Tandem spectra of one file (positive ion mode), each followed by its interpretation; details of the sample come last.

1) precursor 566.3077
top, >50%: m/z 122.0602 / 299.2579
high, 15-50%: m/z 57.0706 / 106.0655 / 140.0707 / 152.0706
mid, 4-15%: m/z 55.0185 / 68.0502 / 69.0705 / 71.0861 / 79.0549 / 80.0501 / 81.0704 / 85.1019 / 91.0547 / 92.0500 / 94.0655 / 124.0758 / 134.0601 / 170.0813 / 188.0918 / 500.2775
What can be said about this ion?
Small ions: 170.0813 C8H12NO3+, 152.0706 C8H10NO2+, 140.0707 C7H10NO2+, 124.0758 C7H10NO+, 122.0602 C7H8NO+, 106.0655 C7H8N+, 94.0655 C6H8N+, 92.0500 C6H6N+, 91.0547 C7H7+, 85.1019 C6H13+, 81.0704 C6H9+, 80.0501 C5H6N+, 79.0549 C6H7+, 71.0861 C5H11+, 69.0705 C5H9+, 68.0502 C4H6N+, 57.0706 C4H9+, 55.0185 C3H3O+. Ranked ion formulas (unconfirmed): C28H44N3O9+ (100% of fragment height). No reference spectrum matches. Retention time: 310 s.

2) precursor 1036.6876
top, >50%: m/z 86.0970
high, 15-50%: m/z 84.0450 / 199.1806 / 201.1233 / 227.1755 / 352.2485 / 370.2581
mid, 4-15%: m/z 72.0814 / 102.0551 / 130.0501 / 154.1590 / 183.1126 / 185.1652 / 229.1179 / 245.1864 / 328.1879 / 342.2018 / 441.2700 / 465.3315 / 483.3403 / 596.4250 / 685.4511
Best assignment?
C53H94N7O13+; most likely C53H93N7O13 as [M+H]+. No structure assigned. Likely class: Peptidomimetics. Estimated probability 1.00. Retention time: 314 s.
Chance of each structure for C53H93N7O13 [M+H]+: Surfactin C, CC(C)CCCCCCCCCC1CC(O)=NC(CCC(=O)O)C(O)=NC(CC(C)C)C(O)=NC(CC(C)C)C(O)=NC(C(C)C)C(O)=NC(CC(=O)O)C(O)=NC(CC(C)C)C(O)=NC(CC(C)C)C(=O)O1: 30% | CCCCCCCCCCCCC1CC(=O)NC(CCC(=O)O)C(=O)NC(CC(C)C)C(=O)NC(CC(C)C)C(=O)NC(C(C)C)C(=O)NC(CC(=O)O)C(=O)NC(CC(C)C)C(=O)NC(CC(C)C)C(=O)O1: 15% | CC(C)CCCCCCCCCCC1OC(=O)C(CC(C)C)NC(=O)C(CC(C)C)NC(=O)C(CC(=O)O)NC(=O)C(C(C)C)NC(=O)C(CC(C)C)NC(=O)C(CC(C)C)NC(=O)C(CCC(=O)O)NC1=O: 7% | CCC(C)CCCCCCCCC1CC(O)=NC(CCC(=O)O)C(O)=NC(CC(C)C)C(O)=NC(CC(C)C)C(O)=NC(C(C)C)C(O)=NC(CC(=O)O)C(O)=NC(CC(C)C)C(O)=NC(CC(C)C)C(=O)O1: 6% | CCC(C)CCCCCCCCC1CC(=O)NC(CCC(=O)O)C(=O)NC(CC(C)C)C(=O)NC(CC(C)C)C(=O)NC(C(C)C)C(=O)NC(CC(=O)O)C(=O)NC(CC(C)C)C(=O)NC(C(C)CC)C(=O)O1: 5% | other: 37%
Peaks: 596.4250 = C27H58N5O9+ | 483.3403 = C21H47N4O8+ | 352.2485 = C20H34NO4+ | 245.1864 = C12H25N2O3+ | 229.1179 = C10H17N2O4+ | 227.1755 = C12H23N2O2+ | 201.1233 = C9H17N2O3+ | 199.1806 = C11H23N2O+ | 185.1652 = C10H21N2O+ | 183.1126 = C9H15N2O2+ | 154.1590 = C10H20N+ | 130.0501 = C5H8NO3+ | 102.0551 = C4H8NO2+ | 86.0970 = C5H12N+ | 84.0450 = C4H6NO+ | 72.0814 = C4H10N+

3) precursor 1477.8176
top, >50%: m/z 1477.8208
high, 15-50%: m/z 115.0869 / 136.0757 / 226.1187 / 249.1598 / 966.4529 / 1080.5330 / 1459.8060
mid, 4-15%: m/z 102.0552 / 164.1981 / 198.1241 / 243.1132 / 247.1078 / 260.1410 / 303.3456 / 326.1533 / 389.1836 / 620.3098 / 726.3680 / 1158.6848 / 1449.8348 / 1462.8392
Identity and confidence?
Tentatively CCCCCCCCCCCCCCC(O)CC(=O)NC(CCC(=O)O)C(=O)NC(CCCN)C(=O)NC1Cc2ccc(cc2)OC(=O)C(C(C)CC)NC(=O)C(Cc2ccc(O)cc2)NC(=O)C(CCC(N)=O)NC(=O)C2CCCN2C(=O)C(C)NC(=O)C(CCC(=O)O)NC(=O)C(C(C)O)NC1=O or a related isomer (C73H112N12O20, [M+H]+). Estimated probability 0.53. Retention time: 308 s.
Chance of each structure for C73H112N12O20 [M+H]+: CCC(C)CCCCCCCCCCC(O)CC(=O)NC(CCC(=O)O)C(=O)NC(CCCN)C(=O)NC1Cc2ccc(cc2)OC(=O)C(C(C)CC)NC(=O)C(Cc2ccc(O)cc2)NC(=O)C(CCC(N)=O)NC(=O)C2CCCN2C(=O)C(C)NC(=O)C(CCC(=O)O)NC(=O)C(C(C)O)NC1=O: 18% | CCCCCCCCCCCCCCC(O)CC(=O)NC(CCC(=O)O)C(=O)NC(CCCN)C(=O)NC1Cc2ccc(cc2)OC(=O)C(C(C)CC)NC(=O)C(Cc2ccc(O)cc2)NC(=O)C(CCC(N)=O)NC(=O)C2CCCN2C(=O)C(C)NC(=O)C(CCC(=O)O)NC(=O)C(C(C)O)NC1=O: 7% | CCCCCCCCCCCC(C)CCC(O)C(=O)NC(CCC(=O)O)C(=O)NC(CCCN)C(=O)NC1Cc2ccc(cc2)OC(=O)C(C(C)CC)NC(=O)C(Cc2ccc(O)cc2)NC(=O)C(CCC(N)=O)NC(=O)C2CCCN2C(=O)C(C)NC(=O)C(CCC(=O)O)NC(=O)C(C(C)O)NC1=O: 4% | CCC(C)C1NC(=O)C(Cc2ccc(O)cc2)NC(=O)C(CCC(N)=O)NC(=O)C2CCCN2C(=O)C(C)NC(=O)C(CCC(=O)O)NC(=O)C(C(C)O)NC(=O)C(NC(=O)C(CCCN)NC(=O)C(CCC(=O)O)NC(=O)CC(O)CCCCCCCCCCCC(C)C)Cc2ccc(cc2)OC1=O (in silico): 3% | SNA-60-367-4, CCC1NC(=O)C(CCC(=O)O)NC(=O)C(C(C)O)NC(=O)C(NC(=O)C(CCCN)NC(=O)C(CCC(=O)O)NC(=O)CC(O)CCCCCCCCCCC(C)C)Cc2ccc(cc2)OC(=O)C(C(C)CC)NC(=O)C(Cc2ccc(O)cc2)NC(=O)C(CCC(N)=O)NC(=O)C2CCCN2C1=O: 3% | other: 65%
Peaks: 1477.8208 = C73H113N12O20+ precursor | 1459.8060 = C73H111N12O19+ | 260.1410 = C16H20O3+• | 249.1598 = C14H21N2O2+ | 247.1078 = C13H15N2O3+ | 243.1132 = C14H15N2O2+ | 226.1187 = C10H16N3O3+ | 198.1241 = C9H16N3O2+ | 136.0757 = C8H10NO+ | 115.0869 = C5H11N2O+ | 102.0552 = C4H8NO2+

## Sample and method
The study covers: Botrytis cinerea, Bacillus subtilis
Mass spectrometer: Q Exactive HF
Preparation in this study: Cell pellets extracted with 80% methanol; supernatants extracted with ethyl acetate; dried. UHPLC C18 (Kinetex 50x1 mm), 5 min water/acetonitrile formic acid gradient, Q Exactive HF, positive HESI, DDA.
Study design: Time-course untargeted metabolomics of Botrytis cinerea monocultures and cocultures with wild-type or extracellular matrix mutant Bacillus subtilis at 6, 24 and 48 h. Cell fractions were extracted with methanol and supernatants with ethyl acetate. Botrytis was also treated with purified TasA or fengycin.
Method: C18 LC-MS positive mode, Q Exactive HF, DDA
Project: Botrytis-Bacillus - Interaction
